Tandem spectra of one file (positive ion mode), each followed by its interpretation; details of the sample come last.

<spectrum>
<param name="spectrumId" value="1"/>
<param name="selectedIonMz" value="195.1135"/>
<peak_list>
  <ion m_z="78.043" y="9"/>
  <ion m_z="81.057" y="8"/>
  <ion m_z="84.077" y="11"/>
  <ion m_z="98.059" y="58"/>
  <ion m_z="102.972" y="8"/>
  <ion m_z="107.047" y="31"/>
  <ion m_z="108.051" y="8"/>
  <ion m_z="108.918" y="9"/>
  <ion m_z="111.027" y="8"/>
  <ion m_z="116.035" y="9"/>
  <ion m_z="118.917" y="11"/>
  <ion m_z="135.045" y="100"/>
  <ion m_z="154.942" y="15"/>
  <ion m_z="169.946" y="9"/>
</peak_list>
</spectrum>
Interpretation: The ion is C10H15N2O2+. This scan alone may not settle the call. Confidence 0.98. tR 124 s.
Annotated peaks: 135.045 C8H7O2+ loss of C2H8N2; 98.059 C5H8NO+ loss of C5H7NO

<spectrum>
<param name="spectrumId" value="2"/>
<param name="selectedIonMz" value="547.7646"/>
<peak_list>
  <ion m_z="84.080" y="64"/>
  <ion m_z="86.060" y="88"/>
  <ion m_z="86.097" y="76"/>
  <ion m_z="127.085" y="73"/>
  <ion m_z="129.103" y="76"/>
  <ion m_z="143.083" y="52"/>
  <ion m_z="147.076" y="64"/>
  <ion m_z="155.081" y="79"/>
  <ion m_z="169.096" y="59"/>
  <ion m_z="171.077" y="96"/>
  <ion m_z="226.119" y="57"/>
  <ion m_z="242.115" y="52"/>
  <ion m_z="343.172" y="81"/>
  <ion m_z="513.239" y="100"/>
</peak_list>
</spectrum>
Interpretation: By mass alone: 147.076 C5H11N2O3+, 129.103 C6H13N2O+, 86.097 C5H12N+, 86.060 C4H8NO+, 84.080 C5H10N+. Often a marker: 86.097 (leucine or isoleucine immonium), 84.080 (lysine or pipecolate immonium); isomers are possible. tR 135 s.

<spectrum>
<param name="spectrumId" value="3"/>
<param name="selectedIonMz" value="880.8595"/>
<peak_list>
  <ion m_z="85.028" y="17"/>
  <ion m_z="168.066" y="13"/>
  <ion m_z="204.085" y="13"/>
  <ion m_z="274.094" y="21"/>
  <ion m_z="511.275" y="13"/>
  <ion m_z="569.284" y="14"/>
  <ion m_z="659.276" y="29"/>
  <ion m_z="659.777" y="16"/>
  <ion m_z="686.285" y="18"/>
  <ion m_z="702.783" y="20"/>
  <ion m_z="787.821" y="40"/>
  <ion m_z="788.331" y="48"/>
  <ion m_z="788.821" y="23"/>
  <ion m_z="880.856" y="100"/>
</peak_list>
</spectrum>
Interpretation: By mass alone: 168.066 C8H10NO3+, 85.028 C4H5O2+. tR 133 s.

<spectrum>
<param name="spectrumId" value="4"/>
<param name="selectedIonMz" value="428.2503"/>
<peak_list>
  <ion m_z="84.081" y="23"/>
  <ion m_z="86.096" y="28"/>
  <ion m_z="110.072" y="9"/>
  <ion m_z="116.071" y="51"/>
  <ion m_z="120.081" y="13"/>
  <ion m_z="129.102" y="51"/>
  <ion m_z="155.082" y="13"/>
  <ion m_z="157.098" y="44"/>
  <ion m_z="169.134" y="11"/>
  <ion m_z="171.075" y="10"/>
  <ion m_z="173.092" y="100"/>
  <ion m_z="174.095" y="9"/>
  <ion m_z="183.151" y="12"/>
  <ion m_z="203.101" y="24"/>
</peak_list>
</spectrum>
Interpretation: Ion C19H34N5O6+, likely [M+H]+ of C19H33N5O6; structure open. Confidence 0.79. tR 142 s.
Ranked candidates for C19H33N5O6 [M+H]+: CC(C)C(NC(=O)CN)C(=O)NC(C(=O)NCC(=O)N1CCCC1C(=O)O)C(C)C (in silico): 0.10; none of these: 0.90
Annotated peaks: 173.092 C7H13N2O3+; 169.134 C9H17N2O+; 157.098 C7H13N2O2+; 155.082 C7H11N2O2+; 129.102 C6H13N2O+; 120.081 C8H10N+; 116.071 C5H10NO2+; 110.072 C5H8N3+; 86.096 C5H12N+; 84.081 C5H10N+

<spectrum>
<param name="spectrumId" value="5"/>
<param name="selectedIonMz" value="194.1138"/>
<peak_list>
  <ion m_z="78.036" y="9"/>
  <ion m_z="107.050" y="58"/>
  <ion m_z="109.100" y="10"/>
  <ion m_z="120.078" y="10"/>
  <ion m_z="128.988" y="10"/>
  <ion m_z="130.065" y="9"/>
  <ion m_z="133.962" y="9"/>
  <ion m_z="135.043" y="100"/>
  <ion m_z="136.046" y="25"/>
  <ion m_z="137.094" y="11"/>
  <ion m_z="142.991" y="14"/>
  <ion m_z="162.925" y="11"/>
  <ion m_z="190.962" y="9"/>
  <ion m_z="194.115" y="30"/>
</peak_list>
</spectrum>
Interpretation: Unknown. tR 105 s.

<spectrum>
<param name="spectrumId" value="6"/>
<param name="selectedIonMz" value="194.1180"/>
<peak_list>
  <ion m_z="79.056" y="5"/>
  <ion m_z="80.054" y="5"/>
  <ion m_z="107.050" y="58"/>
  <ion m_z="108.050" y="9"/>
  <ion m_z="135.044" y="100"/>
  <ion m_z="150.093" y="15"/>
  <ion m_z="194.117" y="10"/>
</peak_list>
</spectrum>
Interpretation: The ion is C11H16NO2+. This scan alone may not settle the call. Confidence 0.98. tR 134 s.
Annotated peaks: 194.117 precursor; 135.044 C8H7O2+ loss of C3H9N; 107.050 C7H7O+ loss of C4H9NO

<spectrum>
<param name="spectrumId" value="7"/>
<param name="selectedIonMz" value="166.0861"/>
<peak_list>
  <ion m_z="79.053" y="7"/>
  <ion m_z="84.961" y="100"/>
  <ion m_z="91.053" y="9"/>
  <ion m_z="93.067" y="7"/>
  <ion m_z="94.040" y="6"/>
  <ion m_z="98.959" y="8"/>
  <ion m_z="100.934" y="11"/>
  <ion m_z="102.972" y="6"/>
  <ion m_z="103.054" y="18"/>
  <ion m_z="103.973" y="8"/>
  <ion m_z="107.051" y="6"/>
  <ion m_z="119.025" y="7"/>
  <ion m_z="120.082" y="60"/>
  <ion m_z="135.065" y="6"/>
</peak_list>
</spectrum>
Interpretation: The ion is C9H12NO2+. This scan alone may not settle the call. Much of the strong signal is not assigned to this ion. tR 103 s.

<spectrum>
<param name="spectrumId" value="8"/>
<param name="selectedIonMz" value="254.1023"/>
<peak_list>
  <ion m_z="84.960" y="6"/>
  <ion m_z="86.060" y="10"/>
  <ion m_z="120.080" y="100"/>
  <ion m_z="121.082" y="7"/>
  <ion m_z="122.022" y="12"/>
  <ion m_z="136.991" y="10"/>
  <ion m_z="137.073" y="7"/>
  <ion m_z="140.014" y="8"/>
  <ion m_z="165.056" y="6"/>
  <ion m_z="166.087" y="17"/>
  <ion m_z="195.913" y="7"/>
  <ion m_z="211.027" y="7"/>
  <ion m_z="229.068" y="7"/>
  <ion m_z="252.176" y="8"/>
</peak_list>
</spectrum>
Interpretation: Tentative composition C12H16NO5+. This scan alone may not settle the call. tR 100 s.

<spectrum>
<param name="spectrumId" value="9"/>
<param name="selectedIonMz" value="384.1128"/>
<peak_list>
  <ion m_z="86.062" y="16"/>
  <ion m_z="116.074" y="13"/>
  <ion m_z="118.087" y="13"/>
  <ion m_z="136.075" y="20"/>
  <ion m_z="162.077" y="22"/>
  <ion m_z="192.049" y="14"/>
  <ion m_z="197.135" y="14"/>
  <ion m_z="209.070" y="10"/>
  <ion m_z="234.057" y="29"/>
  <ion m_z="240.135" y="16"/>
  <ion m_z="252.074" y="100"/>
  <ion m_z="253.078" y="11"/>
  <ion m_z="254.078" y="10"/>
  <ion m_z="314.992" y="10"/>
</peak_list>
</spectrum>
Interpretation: Tentatively S-N6-succinyladenosine, O=C(O)CC(Nc1ncnc2c1ncn2C1OC(CO)C(O)C1O)C(=O)O (C14H17N5O8, [M+H]+). This scan alone may not settle the call. Confidence 0.60. tR 100 s.
Ranked candidates for C14H17N5O8 [M+H]+: S-N6-succinyladenosine, O=C(O)CC(Nc1ncnc2c1ncn2C1OC(CO)C(O)C1O)C(=O)O: 0.60; none of these: 0.40
Annotated peaks: 252.074 C9H10N5O4+ loss of C5H8O4; 240.135 C11H18N3O3+ loss of C3N2O5; 209.070 C13H9N2O+ loss of CH9N3O7; 162.077 C7H8N5+; 136.075 C8H10NO+; 118.087 C5H12NO2+

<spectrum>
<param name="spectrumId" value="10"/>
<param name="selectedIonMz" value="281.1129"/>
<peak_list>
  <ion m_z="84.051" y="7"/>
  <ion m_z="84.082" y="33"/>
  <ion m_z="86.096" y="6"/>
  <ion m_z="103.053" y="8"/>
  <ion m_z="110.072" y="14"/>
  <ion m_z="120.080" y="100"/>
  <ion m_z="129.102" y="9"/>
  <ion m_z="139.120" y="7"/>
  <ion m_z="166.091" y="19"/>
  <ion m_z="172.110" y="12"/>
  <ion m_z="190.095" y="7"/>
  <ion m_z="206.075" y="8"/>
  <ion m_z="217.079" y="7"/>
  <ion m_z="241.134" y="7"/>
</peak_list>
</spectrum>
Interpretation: Tentative composition C13H17N2O5+. Confidence 0.56. tR 133 s.
Ranked candidates for C13H16N2O5 [M+H]+: H-phe-asp-oh, NC(Cc1ccccc1)C(=O)NC(CC(=O)O)C(=O)O: 0.35; Asp-Phe, NC(CC(=O)O)C(=O)NC(Cc1ccccc1)C(=O)O: 0.08; none of these: 0.57
Annotated peaks: 129.102 C6H13N2O+ loss of C7H4O4; 120.080 C8H10N+ loss of C5H7NO5; 103.053 C8H7+ loss of C5H10N2O5; 86.096 C5H12N+ loss of C8H5NO5; 84.082 C5H10N+ loss of C8H7NO5

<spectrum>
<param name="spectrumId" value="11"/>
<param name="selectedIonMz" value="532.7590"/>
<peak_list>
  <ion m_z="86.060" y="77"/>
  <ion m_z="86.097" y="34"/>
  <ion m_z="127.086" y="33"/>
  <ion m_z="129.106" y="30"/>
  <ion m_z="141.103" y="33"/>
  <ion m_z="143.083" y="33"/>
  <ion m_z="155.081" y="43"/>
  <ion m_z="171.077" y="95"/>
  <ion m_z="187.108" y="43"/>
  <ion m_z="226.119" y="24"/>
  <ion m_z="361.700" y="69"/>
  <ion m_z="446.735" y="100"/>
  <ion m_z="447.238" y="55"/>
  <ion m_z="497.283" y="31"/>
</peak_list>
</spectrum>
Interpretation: By mass alone: 141.103 C7H13N2O+, 86.097 C5H12N+, 86.060 C4H8NO+. Often a marker: 86.097 (leucine or isoleucine immonium); isomers are possible. tR 135 s.

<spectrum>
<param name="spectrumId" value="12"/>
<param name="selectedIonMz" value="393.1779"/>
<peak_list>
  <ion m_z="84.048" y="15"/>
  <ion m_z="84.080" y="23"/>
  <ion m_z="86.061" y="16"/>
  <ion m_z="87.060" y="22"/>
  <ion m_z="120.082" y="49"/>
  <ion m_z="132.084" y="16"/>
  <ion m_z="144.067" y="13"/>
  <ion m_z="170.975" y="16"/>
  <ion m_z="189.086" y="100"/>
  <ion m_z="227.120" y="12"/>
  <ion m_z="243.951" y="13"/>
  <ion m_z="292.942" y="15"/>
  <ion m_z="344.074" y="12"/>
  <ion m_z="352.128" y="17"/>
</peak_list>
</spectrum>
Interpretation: Tentative composition C21H26N2NaO4+. This scan alone may not settle the call. Much of the strong signal is not assigned to this ion. tR 128 s.

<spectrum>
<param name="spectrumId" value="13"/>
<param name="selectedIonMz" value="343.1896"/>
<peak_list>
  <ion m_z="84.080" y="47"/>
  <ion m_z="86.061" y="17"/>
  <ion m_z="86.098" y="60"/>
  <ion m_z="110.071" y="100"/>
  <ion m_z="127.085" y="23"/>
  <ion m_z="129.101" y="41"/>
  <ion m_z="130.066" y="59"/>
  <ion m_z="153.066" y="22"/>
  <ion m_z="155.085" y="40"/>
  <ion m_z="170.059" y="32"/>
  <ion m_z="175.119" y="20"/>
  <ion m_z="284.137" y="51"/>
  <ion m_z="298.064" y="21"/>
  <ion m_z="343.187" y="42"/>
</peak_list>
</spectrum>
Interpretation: By mass alone: 155.085 C12H11+, 130.066 C9H8N+, 110.071 C5H8N3+, 86.061 C4H8NO+, 84.080 C5H10N+. Often a marker: 130.066 (indole methylene), 110.071 (histidine immonium), 84.080 (lysine or pipecolate immonium); isomers are possible. tR 132 s.

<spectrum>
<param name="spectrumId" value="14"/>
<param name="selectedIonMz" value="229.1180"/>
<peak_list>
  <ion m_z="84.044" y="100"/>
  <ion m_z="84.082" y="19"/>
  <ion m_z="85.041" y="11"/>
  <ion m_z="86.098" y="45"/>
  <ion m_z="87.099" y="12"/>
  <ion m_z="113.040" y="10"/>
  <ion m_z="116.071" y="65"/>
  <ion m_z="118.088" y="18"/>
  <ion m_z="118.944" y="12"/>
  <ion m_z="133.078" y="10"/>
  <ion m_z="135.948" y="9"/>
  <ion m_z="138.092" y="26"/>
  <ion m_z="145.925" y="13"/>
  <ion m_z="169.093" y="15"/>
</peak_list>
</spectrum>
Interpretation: Ion C10H17N2O4+, likely [M+H]+ of C10H16N2O4; structure open. Likely class: Carboxylic acids and derivatives. Confidence 0.72. tR 122 s.
Annotated peaks: 138.092 C8H12NO+ loss of C2H5NO3; 116.071 C5H10NO2+ loss of C5H7NO2; 84.082 C5H10N+ loss of C5H7NO4; 84.044 C4H6NO+ loss of C6H11NO3

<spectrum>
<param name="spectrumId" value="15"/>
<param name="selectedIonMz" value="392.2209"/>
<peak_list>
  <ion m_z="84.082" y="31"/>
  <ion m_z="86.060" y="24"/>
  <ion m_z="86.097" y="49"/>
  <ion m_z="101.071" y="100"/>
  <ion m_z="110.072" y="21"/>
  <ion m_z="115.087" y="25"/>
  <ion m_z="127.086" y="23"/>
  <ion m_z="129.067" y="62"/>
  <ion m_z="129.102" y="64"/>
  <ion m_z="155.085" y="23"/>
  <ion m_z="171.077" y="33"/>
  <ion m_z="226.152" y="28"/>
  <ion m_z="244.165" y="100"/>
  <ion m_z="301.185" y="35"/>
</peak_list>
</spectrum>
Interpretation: By mass alone: 115.087 C5H11N2O+, 101.071 C4H9N2O+, 86.097 C5H12N+, 86.060 C4H8NO+, 84.082 C5H10N+. Often a marker: 86.097 (leucine or isoleucine immonium), 84.082 (lysine or pipecolate immonium); isomers are possible. tR 137 s.

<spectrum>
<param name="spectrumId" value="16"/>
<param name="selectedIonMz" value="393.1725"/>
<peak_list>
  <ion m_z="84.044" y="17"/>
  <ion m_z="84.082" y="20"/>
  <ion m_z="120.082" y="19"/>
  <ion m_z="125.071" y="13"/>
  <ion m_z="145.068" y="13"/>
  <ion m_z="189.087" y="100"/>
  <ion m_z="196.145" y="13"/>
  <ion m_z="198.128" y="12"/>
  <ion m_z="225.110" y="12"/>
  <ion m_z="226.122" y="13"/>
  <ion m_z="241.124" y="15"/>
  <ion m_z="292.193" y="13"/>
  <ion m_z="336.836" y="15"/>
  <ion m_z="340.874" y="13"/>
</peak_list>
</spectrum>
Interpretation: By mass alone: 125.071 C6H9N2O+, 84.082 C5H10N+, 84.044 C4H6NO+. Often a marker: 84.082 (lysine or pipecolate immonium), 84.044 (glutamate or glutamine fragment); isomers are possible. tR 127 s.

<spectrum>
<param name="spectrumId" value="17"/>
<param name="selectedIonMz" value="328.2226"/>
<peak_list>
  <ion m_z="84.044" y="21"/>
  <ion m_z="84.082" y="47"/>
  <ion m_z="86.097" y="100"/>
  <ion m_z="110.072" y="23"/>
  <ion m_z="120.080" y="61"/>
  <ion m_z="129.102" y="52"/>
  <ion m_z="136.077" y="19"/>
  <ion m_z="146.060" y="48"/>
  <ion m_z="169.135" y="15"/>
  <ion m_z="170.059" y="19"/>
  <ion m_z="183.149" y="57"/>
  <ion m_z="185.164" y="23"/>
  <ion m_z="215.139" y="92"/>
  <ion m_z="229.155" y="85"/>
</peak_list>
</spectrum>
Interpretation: Ion C16H30N3O4+, likely [M+H]+ of C16H29N3O4; structure open. Confidence 0.75. tR 146 s.
Annotated peaks: 229.155 C11H21N2O3+ loss of C5H9NO; 215.139 C10H19N2O3+ loss of C6H11NO; 185.164 C10H21N2O+ loss of C6H9NO3; 183.149 C10H19N2O+ loss of C6H11NO3; 170.059 C11H8NO+ loss of C5H22N2O3; 146.060 C9H8NO+ loss of C7H22N2O3; 129.102 C6H13N2O+ loss of C10H17NO3; 120.080 C8H10N+; 110.072 C5H8N3+; 86.097 C5H12N+; 84.082 C5H10N+; 84.044 C4H6NO+

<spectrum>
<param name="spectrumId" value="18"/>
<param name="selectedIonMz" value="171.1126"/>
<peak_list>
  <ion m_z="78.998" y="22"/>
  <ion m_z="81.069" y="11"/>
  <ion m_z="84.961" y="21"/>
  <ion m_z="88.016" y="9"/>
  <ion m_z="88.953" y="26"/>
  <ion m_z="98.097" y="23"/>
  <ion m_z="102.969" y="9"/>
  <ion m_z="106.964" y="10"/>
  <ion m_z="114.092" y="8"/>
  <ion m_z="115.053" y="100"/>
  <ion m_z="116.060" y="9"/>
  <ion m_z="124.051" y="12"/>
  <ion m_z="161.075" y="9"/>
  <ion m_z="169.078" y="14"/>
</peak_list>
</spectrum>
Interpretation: Tentative composition C8H15N2O2+. Much of the strong signal is not assigned to this ion. tR 113 s.

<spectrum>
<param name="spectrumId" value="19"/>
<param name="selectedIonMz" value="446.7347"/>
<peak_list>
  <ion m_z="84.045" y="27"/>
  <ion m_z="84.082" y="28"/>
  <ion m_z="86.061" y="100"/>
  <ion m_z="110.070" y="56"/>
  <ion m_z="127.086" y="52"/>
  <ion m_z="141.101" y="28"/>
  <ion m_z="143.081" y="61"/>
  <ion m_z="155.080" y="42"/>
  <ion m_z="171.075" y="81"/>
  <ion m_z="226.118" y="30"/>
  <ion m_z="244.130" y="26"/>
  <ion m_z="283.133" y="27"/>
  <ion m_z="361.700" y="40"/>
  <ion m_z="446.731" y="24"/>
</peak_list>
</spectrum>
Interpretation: By mass alone: 143.081 C6H11N2O2+, 86.061 C4H8NO+, 84.082 C5H10N+, 84.045 C4H6NO+. Often a marker: 84.082 (lysine or pipecolate immonium), 84.045 (glutamate or glutamine fragment); isomers are possible. tR 134 s.

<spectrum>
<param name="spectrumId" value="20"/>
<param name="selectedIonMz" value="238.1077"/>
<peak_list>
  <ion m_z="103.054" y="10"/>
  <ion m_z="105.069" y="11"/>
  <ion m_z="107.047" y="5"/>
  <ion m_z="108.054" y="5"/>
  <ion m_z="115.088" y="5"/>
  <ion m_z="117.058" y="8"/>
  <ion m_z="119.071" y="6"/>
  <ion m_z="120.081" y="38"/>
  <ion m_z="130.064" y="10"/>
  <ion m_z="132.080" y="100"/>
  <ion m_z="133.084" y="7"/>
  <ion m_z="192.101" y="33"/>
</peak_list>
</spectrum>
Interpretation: Tentatively 2-[(2-methoxyacetyl)amino]-3-phenylpropanoic acid, COCC(=O)NC(Cc1ccccc1)C(=O)O or a related isomer (C12H15NO4, [M+H]+). Likely class: Carboxylic acids and derivatives. Confidence 0.51. tR 120 s.
Ranked candidates for C12H15NO4 [M+H]+: 2-[(2-methoxyacetyl)amino]-3-phenylpropanoic acid, COCC(=O)NC(Cc1ccccc1)C(=O)O: 0.34; N-lactoyl-phenylalanine, CC(O)C(=O)NC(Cc1ccccc1)C(=O)O: 0.05; none of these: 0.61
Annotated peaks: 192.101 C11H14NO2+ loss of CH2O2; 132.080 C9H10N+ loss of C3H6O4; 120.081 C8H10N+ loss of C4H6O4; 119.071 C5H11O3+ loss of C7H5NO; 105.069 C8H9+ loss of C4H7NO4; 103.054 C8H7+ loss of C4H9NO4

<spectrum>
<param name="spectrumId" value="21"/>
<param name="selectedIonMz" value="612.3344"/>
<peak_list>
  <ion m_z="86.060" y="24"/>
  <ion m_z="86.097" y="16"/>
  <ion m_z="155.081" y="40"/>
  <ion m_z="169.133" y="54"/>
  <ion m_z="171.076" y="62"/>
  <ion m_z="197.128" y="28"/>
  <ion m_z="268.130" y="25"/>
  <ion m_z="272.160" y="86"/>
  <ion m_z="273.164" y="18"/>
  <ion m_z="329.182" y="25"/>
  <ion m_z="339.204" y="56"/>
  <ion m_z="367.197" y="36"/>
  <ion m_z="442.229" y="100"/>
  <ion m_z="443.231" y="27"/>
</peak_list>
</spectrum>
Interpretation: Tentative composition C27H46N7O9+. Confidence 0.60. tR 143 s.
Annotated peaks: 442.229 C19H32N5O7+ loss of C8H14N2O2; 272.160 C12H22N3O4+; 197.128 C10H17N2O2+; 171.076 C7H11N2O3+; 169.133 C9H17N2O+; 155.081 C7H11N2O2+; 86.097 C5H12N+; 86.060 C4H8NO+

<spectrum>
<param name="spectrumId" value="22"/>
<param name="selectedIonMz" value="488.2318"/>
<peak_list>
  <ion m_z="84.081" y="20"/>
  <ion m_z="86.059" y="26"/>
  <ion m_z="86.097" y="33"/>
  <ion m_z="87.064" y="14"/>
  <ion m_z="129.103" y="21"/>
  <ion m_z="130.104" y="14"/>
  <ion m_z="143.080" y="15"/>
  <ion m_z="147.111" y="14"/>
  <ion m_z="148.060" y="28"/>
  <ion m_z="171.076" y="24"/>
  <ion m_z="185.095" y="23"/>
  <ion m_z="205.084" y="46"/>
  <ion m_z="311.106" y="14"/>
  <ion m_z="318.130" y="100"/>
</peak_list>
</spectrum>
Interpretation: Ion C24H34N5O4S+, likely [M+H]+ of C24H33N5O4S; structure open. Confidence 0.74. tR 130 s.
Ranked candidates for C24H33N5O4S [M+H]+: Cc1ncsc1-c1ccc(CNC(=O)C2CC(O)CN2C(=O)C(NC(=O)CN)C(C)(C)C)cc1: 0.39; none of these: 0.61
Annotated peaks: 318.130 C21H20NS+ loss of C3H14N4O4; 311.106 C14H19N2O4S+ loss of C10H15N3; 205.084 C10H11N3O2+•; 185.095 C13H13O+; 171.076 C7H11N2O3+; 148.060 C5H10NO4+; 129.103 C6H13N2O+; 86.097 C5H12N+; 84.081 C5H10N+

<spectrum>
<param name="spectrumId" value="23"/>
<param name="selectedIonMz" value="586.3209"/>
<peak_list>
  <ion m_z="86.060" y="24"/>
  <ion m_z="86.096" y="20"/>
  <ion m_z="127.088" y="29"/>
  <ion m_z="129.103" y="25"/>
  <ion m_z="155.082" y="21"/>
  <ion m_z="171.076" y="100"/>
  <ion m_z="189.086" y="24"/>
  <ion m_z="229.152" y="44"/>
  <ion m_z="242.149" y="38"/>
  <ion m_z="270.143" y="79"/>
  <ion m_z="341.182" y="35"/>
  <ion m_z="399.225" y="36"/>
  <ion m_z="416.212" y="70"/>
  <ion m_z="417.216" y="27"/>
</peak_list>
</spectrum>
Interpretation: Ion C25H44N7O9+, likely [M+H]+ of C25H43N7O9; structure open. Confidence 0.80. tR 145 s.
Annotated peaks: 416.212 C12H30N7O9+ loss of C13H14; 242.149 C11H20N3O3+; 189.086 C7H13N2O4+; 171.076 C7H11N2O3+; 155.082 C7H11N2O2+; 129.103 C6H13N2O+; 127.088 C6H11N2O+; 86.096 C5H12N+; 86.060 C4H8NO+

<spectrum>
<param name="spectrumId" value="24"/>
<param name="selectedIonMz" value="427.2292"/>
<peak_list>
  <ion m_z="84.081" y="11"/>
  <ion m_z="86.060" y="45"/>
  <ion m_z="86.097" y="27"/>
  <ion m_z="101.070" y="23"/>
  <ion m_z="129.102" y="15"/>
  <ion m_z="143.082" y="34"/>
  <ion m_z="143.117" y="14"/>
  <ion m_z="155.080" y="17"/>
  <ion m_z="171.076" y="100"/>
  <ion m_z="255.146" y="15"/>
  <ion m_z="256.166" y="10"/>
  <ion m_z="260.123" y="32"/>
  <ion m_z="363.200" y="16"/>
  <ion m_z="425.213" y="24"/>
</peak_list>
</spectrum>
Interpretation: By mass alone: 171.076 C7H11N2O3+, 143.082 C6H11N2O2+, 101.070 C4H9N2O+, 86.097 C5H12N+, 86.060 C4H8NO+, 84.081 C5H10N+. Often a marker: 86.097 (leucine or isoleucine immonium); isomers are possible. tR 137 s.

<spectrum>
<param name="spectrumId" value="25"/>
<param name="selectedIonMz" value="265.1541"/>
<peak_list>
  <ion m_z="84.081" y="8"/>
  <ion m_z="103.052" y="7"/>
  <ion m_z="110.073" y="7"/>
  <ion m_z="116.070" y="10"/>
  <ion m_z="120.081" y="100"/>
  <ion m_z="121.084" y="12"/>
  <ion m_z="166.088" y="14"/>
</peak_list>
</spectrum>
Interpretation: Ion C14H21N2O3+, likely [M+H]+ of C14H20N2O3; structure open. This scan alone may not settle the call. Confidence 0.85. tR 144 s.
Annotated peaks: 120.081 C8H10N+ loss of C6H11NO3; 116.070 C5H10NO2+ loss of C9H11NO; 84.081 C5H10N+ loss of C9H11NO3

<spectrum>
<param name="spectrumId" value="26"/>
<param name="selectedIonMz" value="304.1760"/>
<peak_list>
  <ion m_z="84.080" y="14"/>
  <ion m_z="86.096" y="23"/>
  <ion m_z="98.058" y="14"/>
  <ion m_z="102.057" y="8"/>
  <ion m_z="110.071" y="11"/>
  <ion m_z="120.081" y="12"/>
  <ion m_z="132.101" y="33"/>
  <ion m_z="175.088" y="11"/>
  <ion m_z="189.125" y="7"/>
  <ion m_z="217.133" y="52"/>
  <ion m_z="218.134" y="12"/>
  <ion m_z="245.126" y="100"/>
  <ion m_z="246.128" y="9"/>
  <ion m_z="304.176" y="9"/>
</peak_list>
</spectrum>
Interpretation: Tentatively N=C(N)NCCCC1NC(=O)C(Cc2ccccc2)NC1=O or a related isomer (C15H21N5O2, [M+H]+). This scan alone may not settle the call. Confidence 0.55. tR 108 s.
Ranked candidates for C15H21N5O2 [M+H]+: N=C(N)NCCCC1NC(=O)C(Cc2ccccc2)NC1=O: 0.55; none of these: 0.45
Annotated peaks: 304.176 precursor; 245.126 C12H15N5O+•; 217.133 C13H17N2O+ loss of C2H5N3O; 132.101 C6H14NO2+ loss of C9H8N4; 120.081 C8H10N+ loss of C7H12N4O2; 110.071 C5H8N3+ loss of C10H14N2O2; 86.096 C5H12N+; 84.080 C5H10N+

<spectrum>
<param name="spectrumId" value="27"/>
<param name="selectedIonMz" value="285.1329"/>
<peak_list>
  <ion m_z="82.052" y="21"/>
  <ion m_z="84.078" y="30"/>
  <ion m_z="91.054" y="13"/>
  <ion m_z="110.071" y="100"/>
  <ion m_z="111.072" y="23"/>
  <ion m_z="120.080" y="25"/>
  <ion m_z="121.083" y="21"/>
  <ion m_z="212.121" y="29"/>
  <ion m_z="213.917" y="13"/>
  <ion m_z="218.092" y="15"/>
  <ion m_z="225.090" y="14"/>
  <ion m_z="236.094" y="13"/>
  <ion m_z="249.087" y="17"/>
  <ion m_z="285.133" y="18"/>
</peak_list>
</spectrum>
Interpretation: Tentative composition C15H17N4O2+. This scan alone may not settle the call. tR 104 s.

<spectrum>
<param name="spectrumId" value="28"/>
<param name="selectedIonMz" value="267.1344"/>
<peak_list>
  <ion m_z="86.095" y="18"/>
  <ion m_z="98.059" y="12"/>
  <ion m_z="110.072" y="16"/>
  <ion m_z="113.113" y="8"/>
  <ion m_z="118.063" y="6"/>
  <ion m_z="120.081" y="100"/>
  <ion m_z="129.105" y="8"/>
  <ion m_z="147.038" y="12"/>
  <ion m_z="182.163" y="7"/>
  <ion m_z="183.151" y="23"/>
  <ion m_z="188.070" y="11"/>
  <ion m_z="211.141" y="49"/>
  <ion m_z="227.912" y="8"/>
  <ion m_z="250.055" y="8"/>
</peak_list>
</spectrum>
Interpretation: Tentative composition C13H19N2O4+. Likely class: Carboxylic acids and derivatives. Confidence 0.55. tR 114 s.
Annotated peaks: 188.070 C11H10NO2+ loss of C2H9NO2; 120.081 C8H10N+ loss of C5H9NO4; 98.059 C5H8NO+ loss of C8H11NO3

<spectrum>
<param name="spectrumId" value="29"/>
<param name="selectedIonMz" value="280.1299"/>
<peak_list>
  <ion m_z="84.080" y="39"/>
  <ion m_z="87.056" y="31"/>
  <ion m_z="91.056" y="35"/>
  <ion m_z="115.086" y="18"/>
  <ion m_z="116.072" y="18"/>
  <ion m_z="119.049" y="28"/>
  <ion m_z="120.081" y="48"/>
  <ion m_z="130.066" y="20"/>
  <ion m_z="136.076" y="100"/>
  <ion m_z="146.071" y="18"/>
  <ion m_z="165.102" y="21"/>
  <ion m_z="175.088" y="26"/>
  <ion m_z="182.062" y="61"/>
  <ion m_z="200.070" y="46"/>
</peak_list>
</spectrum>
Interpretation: Tentatively asparaginyl-phenylalanine, NC(=O)CC(N)C(=O)NC(Cc1ccccc1)C(=O)O or a related isomer (C13H17N3O4, [M+H]+). This scan alone may not settle the call. Confidence 0.58. tR 99 s.
Ranked candidates for C13H17N3O4 [M+H]+: asparaginyl-phenylalanine, NC(=O)CC(N)C(=O)NC(Cc1ccccc1)C(=O)O: 0.22; NC(=O)C(Cc1ccccc1)NC(=O)C(N)CC(=O)O: 0.07; Phe-Asn, NC(=O)CC(NC(=O)C(N)Cc1ccccc1)C(=O)O: 0.03; none of these: 0.68
Annotated peaks: 200.070 C12H10NO2+ loss of CH8N2O2; 165.102 C9H13N2O+ loss of C4H5NO3; 146.071 C8H8N3+ loss of C5H10O4; 136.076 C8H10NO+ loss of C5H8N2O3; 130.066 C9H8N+ loss of C4H10N2O4; 120.081 C8H10N+ loss of C5H8N2O4; 119.049 C8H7O+ loss of C5H11N3O3; 115.086 C5H11N2O+ loss of C8H7NO3; 87.056 C3H7N2O+ loss of C10H11NO3

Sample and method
Mass spectrometer: maXis
Sample metadata: run type: medium control; medium: fecal culture medium with bile salts; method: polar C18 reverse phase, positive ESI, maXis Q-ToF; time: 72 h anaerobic incubation; strain: Propionibacterium acnes HL013PA1; extract: methanol
Project: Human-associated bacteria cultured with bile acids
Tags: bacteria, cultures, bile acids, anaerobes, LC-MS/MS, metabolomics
